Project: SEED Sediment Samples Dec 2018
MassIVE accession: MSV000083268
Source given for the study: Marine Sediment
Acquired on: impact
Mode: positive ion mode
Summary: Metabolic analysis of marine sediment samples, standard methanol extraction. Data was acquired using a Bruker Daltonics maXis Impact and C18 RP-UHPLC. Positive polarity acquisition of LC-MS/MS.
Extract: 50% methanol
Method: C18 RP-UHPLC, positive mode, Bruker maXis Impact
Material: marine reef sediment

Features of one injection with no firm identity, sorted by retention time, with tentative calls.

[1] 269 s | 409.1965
strong (>30%): 185.1153 [C8H18NaO3+] 265.0811 [C8H19NaO6P+] 409.1962 [precursor]
medium (5-30%): 146.9819 [C2H5NaO4P+] 247.0702 [C8H17NaO5P+] 191.0078 [C4H9NaO5P+] 321.1436 [C12H27NaO6P+ loss of C4H8O2] 186.1190 266.0843
weak (<5%): 291.0990 120.9641 89.0586 267.0857 199.1320 309.0979 229.0628 187.1194 145.1218 162.9740
Call: Tentatively bis[2-(2-butoxyethoxy)ethyl] hydrogen phosphate, CCCCOCCOCCOP(=O)(O)OCCOCCOCCCC (C16H35O8P, [M+Na]+). Likely class: Organic phosphoric acids and derivatives.
Possible structures for C16H35O8P [M+Na]+ (probability): bis[2-(2-butoxyethoxy)ethyl] hydrogen phosphate, CCCCOCCOCCOP(=O)(O)OCCOCCOCCCC, p=0.69 | not listed, p=0.31

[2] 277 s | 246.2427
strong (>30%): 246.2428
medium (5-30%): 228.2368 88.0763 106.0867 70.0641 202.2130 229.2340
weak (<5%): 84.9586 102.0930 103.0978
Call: The ion is C14H32NO2+. This scan alone may not settle the call.

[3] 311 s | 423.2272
strong (>30%): 149.0233 [C8H5O3+] 137.1325 [C10H17+]
medium (5-30%): 166.0498 [C8H8NO3+] 105.0337 [C7H5O+] 302.1746 [C18H24NO3+] 154.1592 [C10H20N+] 178.0498 [C9H8NO3+] 150.0267 423.2273 [precursor] 405.2164 95.0858 [C7H11+] 122.0597 [C7H8NO+]
weak (<5%): 138.1362 303.1779 81.0704 167.0522 284.1652 106.0364 406.2188 252.0645 301.1912 148.0411
Call: C25H31N2O4+; most likely C25H30N2O4 as [M+H]+. No structure assigned. Likely class: Benzene and substituted derivatives.

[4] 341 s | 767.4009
strong (>30%): 767.4005 [precursor] 466.2339 [C26H32N3O5+] 302.1749 [C18H24NO3+] 449.2116 [C31H29O3+] 448.2238 [C26H30N3O4+] 602.3605 [C36H48N3O5+]
medium (5-30%): 137.1324 [C10H17+] 154.1588 [C10H20N+] 284.1645 [C18H22NO2+] 149.0238 [C8H5O3+] 467.2362 166.0501 [C8H8NO3+] 603.3653 148.0401 [C8H6NO2+] 301.1897 303.1789 450.2141 178.0504 [C9H8NO3+] 604.3651
weak (<5%): 285.1693 319.2006 749.3983
Call: C44H55N4O8+; most likely C44H54N4O8 as [M+H]+. No structure assigned.

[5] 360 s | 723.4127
strong (>30%): 723.4136 [precursor] 602.3661 [C41H48NO3+] 137.1332 [C10H17+] 284.1664
medium (5-30%): 448.2244 [C26H30N3O4+] 601.3730 558.3716 449.2118 [C31H29O3+] 454.3435 [C28H44N3O2+] 437.3192 584.3471 [C36H46N3O4+] 154.1585 [C10H20N+] 603.3633 302.1766 [C18H24NO3+] 721.4384 300.2098 [C20H28O2+•] 166.0485 [C6H6N4O2+•] 478.2283 405.2162 [C22H31NO6+•] 438.3188 138.1380 583.3670
Call: C43H55N4O6+; most likely C43H54N4O6 as [M+H]+. No structure assigned.

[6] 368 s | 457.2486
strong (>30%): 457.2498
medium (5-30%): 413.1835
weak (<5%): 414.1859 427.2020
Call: The ion is C29H33N2O3+. This scan alone may not settle the call.

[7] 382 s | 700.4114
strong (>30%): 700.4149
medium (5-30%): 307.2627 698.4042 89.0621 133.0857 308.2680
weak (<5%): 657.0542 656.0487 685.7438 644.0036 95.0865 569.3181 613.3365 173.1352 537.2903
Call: Tentative composition C32H62NO15+. This spectrum alone may not be enough to confirm it.

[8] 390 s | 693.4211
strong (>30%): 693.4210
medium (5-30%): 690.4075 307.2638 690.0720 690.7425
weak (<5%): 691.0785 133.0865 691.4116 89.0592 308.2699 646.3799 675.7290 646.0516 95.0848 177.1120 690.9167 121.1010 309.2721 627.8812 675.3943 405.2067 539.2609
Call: Fragments with one fitting formula: 133.0865 C6H13O3+, 121.1010 C9H13+. Often a marker: 133.0865 (polyethylene glycol unit); isomers are possible. No formula scored well. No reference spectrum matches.

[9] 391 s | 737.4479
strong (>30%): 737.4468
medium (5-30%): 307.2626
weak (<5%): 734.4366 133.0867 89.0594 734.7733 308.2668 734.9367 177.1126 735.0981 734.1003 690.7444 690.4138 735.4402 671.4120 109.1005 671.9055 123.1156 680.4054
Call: Fragments with one fitting formula: 133.0867 C6H13O3+, 89.0594 C4H9O2+. Often a marker: 133.0867 (polyethylene glycol unit), 89.0594 (polyethylene glycol unit); isomers are possible. No formula scored well. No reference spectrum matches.

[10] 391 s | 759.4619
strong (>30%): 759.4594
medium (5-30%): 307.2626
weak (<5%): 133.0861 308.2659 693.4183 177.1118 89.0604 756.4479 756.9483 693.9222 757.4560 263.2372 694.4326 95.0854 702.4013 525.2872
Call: Fragments with one fitting formula: 133.0861 C6H13O3+, 89.0604 C4H9O2+. Often a marker: 133.0861 (polyethylene glycol unit); isomers are possible. No formula scored well. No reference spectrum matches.

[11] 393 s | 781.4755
strong (>30%): 781.4729 [precursor]
medium (5-30%): 307.2636 [C20H35O2+]
weak (<5%): 133.0864 [C6H13O3+] 778.4641 308.2660 89.0608 [C4H9O2+] 715.4317 177.1134 [C8H17O4+] 715.9399 778.1210 778.9659 779.4630 779.1295 716.4398 778.7870 693.4138 95.0868 779.9698 145.0836 734.0996 221.1403 107.0863 [C8H11+]
Call: Tentative composition C42H69O13+. This scan alone may not settle the call.
Possible structures for C42H68O13 [M+H]+ (probability): Saikosaponin A, CC1OC(OC2CCC3(C)C(CCC4(C)C3C=CC35OCC6(CCC(C)(C)CC63)C(O)CC45C)C2(C)CO)C(O)C(OC2OC(CO)C(O)C(O)C2O)C1O, p=0.30 | not listed, p=0.70

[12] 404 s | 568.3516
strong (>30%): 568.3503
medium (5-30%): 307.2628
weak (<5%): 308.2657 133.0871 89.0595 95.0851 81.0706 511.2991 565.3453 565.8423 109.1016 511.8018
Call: Fragments with one fitting formula: 109.1016 C8H13+, 95.0851 C7H11+, 89.0595 C4H9O2+, 81.0706 C6H9+. Often a marker: 89.0595 (polyethylene glycol unit); isomers are possible. No formula scored well. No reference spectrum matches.

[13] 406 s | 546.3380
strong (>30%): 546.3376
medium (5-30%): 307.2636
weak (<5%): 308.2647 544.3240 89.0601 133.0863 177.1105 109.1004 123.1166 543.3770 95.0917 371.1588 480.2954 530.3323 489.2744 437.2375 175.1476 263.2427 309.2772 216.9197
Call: Fragments with one fitting formula: 133.0863 C6H13O3+, 123.1166 C9H15+, 89.0601 C4H9O2+. Often a marker: 133.0863 (polyethylene glycol unit), 89.0601 (polyethylene glycol unit); isomers are possible. No formula scored well. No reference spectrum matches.

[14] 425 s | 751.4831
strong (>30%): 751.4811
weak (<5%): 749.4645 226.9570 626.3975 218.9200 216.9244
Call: Tentative composition C36H72NaO14+. This scan alone may not settle the call.

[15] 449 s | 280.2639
strong (>30%): 95.0858 [C7H11+] 81.0705 [C6H9+] 109.1014 [C8H13+] 83.0862 [C6H11+] 119.0860 [C9H11+] 93.0705 [C7H9+] 133.1012 [C10H13+]
medium (5-30%): 105.0703 [C8H9+] 107.0860 [C8H11+] 91.0544 [C7H7+] 147.1172 [C11H15+] 69.0708 [C5H9+] 67.0554 121.1013 [C9H13+] 97.1015 [C7H13+] 123.1167 [C9H15+] 135.1168 [C10H15+] 97.0653 [C6H9O+] 263.2353 161.1321 79.0552 [C6H7+] 100.0760 [C5H10NO+]
Call: A weak lead: FA 18:2 amide, C18H33NO, [M+H]+.

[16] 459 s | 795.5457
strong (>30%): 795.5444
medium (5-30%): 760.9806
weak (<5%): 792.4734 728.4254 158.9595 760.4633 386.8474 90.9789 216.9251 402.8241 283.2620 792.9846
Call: Tentative composition C39H80NaO14+. Another ion of the same compound would help confirm this.

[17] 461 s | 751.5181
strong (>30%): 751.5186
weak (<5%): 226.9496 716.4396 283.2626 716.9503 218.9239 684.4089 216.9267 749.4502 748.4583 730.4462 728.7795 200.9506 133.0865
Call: Tentative composition C37H76NaO13+. Another ion of the same compound would help confirm this.

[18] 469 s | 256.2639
strong (>30%): 256.2639 [precursor]
medium (5-30%): 88.0754 [C4H10NO+] 102.0928
weak (<5%): 116.1069 [C6H14NO+] 130.1212 172.1699 [C10H22NO+ loss of C6H12] 97.1022 [C7H13+] 158.1546 [C9H20NO+ loss of C7H14] 69.0725 74.0611 [C3H8NO+] 239.2551 86.0610 [C4H8NO+] 228.2344 144.1365 100.0793 85.1001 173.0834
Call: [M+H]+ of C16H33NO; probably Palmitamide, CCCCCCCCCCCCCCCC(N)=O or a near isomer. This scan alone may not settle the call.
Possible structures for C16H33NO [M+H]+ (probability): Palmitamide, CCCCCCCCCCCCCCCC(N)=O, p=0.37 | N-octyloctanamide, CCCCCCCCNC(=O)CCCCCCC, p=0.23 | N-(6-methylheptyl)octanamide, CCCCCCCC(=O)NCCCCCC(C)C, p=0.08 | 6-methyl-N-octylheptanamide, CCCCCCCCNC(=O)CCCCC(C)C, p=0.06 | N-tetradecylacetamide, CCCCCCCCCCCCCCNC(C)=O, p=0.03 | not listed, p=0.23

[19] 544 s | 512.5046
strong (>30%): 256.2638 [C16H34NO+] 512.5025 [precursor] 283.2632 [C18H35O2+]
medium (5-30%): 257.2672 284.2659 311.2909 274.2769
weak (<5%): 275.2776 228.2303 252.8762 88.0769 393.2856 255.2341
Call: The ion is C32H66NO3+. This scan alone may not settle the call.

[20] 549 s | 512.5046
strong (>30%): 256.2637 [C16H34NO+] 512.5032 [precursor] 283.2627 [C18H35O2+]
medium (5-30%): 257.2654 284.2670 311.2932 228.2336 [C14H30NO+] 274.2726 252.8791 184.8885
weak (<5%): 258.2715 102.0911 [C5H12NO+] 310.8334 88.0766 312.2975 510.3520 285.2666
Call: The ion is C32H66NO3+. This scan alone may not settle the call.

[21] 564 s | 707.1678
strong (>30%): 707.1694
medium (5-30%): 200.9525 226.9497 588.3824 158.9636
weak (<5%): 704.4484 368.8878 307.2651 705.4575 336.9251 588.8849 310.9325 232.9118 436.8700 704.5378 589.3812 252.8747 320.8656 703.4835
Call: Reads as siloxane background ion. This scan alone may not settle the call.

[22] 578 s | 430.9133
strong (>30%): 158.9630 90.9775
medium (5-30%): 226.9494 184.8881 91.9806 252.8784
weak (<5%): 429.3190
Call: Reads as salt cluster ion (C6H6O12Na7+).
